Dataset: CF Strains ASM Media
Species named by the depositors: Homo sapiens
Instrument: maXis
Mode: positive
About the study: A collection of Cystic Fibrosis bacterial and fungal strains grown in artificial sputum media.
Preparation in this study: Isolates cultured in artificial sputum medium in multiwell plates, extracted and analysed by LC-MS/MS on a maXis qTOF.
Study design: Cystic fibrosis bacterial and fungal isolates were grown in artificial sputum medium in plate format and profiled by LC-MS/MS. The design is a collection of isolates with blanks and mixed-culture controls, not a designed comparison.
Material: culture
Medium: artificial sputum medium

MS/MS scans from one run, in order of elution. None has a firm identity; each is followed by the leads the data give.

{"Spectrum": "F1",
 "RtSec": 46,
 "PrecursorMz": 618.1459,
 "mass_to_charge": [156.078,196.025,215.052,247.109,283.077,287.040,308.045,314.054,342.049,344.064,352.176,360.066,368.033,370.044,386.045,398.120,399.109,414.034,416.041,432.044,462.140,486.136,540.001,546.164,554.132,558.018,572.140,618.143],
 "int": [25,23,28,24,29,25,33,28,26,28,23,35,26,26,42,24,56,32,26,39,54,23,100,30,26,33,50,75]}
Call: Mass differences fit CH2O2 to 572.140, CH2O2 + H2O to 554.132.

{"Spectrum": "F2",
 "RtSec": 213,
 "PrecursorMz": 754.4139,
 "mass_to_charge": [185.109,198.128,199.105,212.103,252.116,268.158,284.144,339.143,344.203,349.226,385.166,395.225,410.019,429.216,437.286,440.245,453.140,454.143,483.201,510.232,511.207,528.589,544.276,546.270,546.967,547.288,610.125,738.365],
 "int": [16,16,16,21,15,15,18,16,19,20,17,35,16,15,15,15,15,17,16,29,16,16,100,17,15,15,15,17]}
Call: No confident match or formula.

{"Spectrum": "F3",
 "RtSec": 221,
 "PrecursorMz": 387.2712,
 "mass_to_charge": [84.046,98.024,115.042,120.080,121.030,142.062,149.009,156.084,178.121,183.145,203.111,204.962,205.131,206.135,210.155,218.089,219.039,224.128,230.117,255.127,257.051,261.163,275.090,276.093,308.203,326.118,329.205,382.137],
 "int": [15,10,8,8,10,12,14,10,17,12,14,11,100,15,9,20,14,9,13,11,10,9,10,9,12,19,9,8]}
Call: Tentative composition C20H36N4NaO2+. A better scan would help confirm this.
Peaks: m/z 98.024 C4H4NO2+ | m/z 120.080 C8H10N+ | m/z 205.131 C10H18N2NaO+ | m/z 218.089 C9H13N3NaO2+ | m/z 230.117 C12H17NNaO2+

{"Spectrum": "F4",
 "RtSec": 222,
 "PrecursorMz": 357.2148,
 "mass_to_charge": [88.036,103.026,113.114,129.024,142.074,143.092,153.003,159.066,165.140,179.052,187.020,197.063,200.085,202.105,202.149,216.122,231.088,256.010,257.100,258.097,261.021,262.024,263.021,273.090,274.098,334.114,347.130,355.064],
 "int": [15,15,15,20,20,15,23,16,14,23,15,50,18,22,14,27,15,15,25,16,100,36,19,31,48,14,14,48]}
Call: Small ions: 165.140 C10H17N2+, 143.092 C5H11N4O+.

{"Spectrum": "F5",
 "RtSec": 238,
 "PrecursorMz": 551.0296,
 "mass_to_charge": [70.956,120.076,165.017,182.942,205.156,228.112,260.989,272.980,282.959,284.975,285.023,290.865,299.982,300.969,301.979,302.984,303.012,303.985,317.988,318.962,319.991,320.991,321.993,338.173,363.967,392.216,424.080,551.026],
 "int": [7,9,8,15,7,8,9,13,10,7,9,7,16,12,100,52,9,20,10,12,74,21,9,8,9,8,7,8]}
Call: Likely inorganic or metal-containing ion. A better scan would help confirm this.

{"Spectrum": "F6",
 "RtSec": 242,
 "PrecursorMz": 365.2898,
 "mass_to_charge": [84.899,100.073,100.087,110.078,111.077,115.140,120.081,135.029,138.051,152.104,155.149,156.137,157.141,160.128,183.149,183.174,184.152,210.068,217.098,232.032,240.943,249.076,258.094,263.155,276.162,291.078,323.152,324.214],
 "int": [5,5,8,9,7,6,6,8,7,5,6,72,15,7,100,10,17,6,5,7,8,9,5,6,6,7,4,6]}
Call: Tentative composition C20H37N4O2+. Another ion of the same compound would help confirm this.
Peaks: m/z 100.087 C4H10N3+ | m/z 120.081 C8H10N+ | m/z 156.137 C9H18NO+ | m/z 183.149 C10H19N2O+ | m/z 183.174 C12H23O+

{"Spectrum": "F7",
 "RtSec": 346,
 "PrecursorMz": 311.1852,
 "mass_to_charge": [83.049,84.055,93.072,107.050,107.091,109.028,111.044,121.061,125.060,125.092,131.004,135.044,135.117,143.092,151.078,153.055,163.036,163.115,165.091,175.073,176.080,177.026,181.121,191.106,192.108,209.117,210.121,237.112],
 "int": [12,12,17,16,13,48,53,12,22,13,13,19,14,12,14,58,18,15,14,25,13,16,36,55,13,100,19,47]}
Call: Tentative composition C17H27O5+.
Peaks: m/z 83.049 C5H7O+ | m/z 107.050 C7H7O+ | m/z 109.028 C6H5O2+ | m/z 111.044 C6H7O2+ | m/z 125.060 C7H9O2+ | m/z 135.044 C8H7O2+ | m/z 135.117 C10H15+ | m/z 153.055 C8H9O3+ | m/z 165.091 C10H13O2+ | m/z 181.121 C11H17O2+ | m/z 191.106 C12H15O2+ | m/z 209.117 C12H17O3+ | m/z 237.112 C13H17O4+ (loss of C4H10O)

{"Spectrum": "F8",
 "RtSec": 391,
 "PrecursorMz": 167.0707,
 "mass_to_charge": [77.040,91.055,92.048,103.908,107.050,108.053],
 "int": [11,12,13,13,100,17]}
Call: Ion C9H11O3+, likely [M+H]+ of C9H10O3; structure open.
Peaks: m/z 91.055 C7H7+ (loss of C2H4O3) | m/z 107.050 C7H7O+ (loss of C2H4O2)
Structure candidates for C9H10O3 [M+H]+, most likely first: 3-(4-hydroxyphenyl)propionic acid, O=C(O)CCc1ccc(O)cc1, p=0.20 | methyl 4-hydroxyphenylacetate, COC(=O)Cc1ccc(O)cc1, p=0.10 | Methyl 2-(2-hydroxyphenyl)acetate, COC(=O)Cc1ccccc1O, p=0.04 | something else, p=0.66

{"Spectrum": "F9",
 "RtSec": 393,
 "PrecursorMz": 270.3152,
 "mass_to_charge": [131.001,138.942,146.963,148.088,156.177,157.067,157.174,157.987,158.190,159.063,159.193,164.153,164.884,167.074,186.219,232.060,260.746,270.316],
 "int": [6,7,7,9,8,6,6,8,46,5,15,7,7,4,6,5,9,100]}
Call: Tentative composition C18H40N+.

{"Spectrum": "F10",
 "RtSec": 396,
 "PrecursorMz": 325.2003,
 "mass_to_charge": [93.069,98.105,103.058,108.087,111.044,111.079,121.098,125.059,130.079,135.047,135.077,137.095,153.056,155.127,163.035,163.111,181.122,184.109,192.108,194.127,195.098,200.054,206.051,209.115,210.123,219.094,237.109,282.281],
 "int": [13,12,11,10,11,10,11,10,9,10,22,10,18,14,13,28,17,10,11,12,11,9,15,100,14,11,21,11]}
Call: Tentative composition C18H29O5+.

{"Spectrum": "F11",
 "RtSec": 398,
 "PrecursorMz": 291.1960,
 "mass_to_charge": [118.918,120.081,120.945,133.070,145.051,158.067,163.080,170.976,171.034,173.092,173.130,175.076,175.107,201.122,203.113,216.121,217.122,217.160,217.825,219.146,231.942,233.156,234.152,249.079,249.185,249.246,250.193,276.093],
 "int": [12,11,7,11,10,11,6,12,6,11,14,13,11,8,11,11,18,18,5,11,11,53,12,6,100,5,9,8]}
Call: Mass differences fit C2H2O to 249.185.

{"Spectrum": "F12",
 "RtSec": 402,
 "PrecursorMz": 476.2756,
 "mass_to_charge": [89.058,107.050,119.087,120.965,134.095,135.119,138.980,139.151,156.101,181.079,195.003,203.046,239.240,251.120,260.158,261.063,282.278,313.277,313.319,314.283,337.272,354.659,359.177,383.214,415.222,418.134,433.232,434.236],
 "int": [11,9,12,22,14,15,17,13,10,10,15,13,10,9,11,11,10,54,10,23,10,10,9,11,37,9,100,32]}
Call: Likely the lipid LPE 16:0 (C21H44NO7P, [M+Na]+).
Peaks: m/z 107.050 C7H7O+ | m/z 134.095 C7H13NNa+ | m/z 138.980 C2H4O5P+ | m/z 156.101 C8H14NO2+ | m/z 195.003 C3H9NaO6P+ | m/z 282.278 C18H36NO+ | m/z 337.272 C19H38NaO3+ | m/z 415.222 C19H37NaO6P+ (loss of C2H7NO) | m/z 433.232 C19H39NaO7P+ (loss of C2H5N)

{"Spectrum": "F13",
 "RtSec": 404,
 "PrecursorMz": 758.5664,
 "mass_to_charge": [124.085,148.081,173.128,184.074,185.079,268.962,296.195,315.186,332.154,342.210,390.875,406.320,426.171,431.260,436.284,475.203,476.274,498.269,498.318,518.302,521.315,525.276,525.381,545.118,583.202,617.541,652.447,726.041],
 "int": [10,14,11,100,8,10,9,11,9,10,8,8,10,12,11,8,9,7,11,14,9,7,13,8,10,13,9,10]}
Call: Tentative composition C42H81NO8P+. Class: Glycerophospholipids.
Peaks: m/z 184.074 C5H15NO4P+ | m/z 436.284 C21H43NO6P+ | m/z 476.274 C23H43NO7P+ | m/z 498.318 C23H49NO8P+

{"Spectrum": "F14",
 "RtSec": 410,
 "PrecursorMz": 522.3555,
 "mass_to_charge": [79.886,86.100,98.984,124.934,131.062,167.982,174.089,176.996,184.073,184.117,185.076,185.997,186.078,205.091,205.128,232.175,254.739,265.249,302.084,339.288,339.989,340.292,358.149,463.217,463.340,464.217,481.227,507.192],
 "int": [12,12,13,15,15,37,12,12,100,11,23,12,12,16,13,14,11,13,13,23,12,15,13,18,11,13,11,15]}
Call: Tentative composition C26H53NO7P+.

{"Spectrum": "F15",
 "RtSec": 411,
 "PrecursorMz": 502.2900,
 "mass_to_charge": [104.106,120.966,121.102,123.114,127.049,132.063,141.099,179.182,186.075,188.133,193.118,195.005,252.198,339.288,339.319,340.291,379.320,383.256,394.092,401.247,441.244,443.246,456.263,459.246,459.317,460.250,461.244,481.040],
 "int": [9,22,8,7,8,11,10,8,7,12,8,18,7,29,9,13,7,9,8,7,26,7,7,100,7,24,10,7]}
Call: A weak lead: LPE 18:1, C23H46NO7P, [M+Na]+.
Peaks: m/z 104.106 C5H14NO+ | m/z 121.102 C9H13+ | m/z 379.320 C22H44NaO3+ | m/z 383.256 C18H40O6P+ | m/z 401.247 C21H38O5P+ | m/z 459.246 C21H41NaO7P+ (loss of C2H5N)
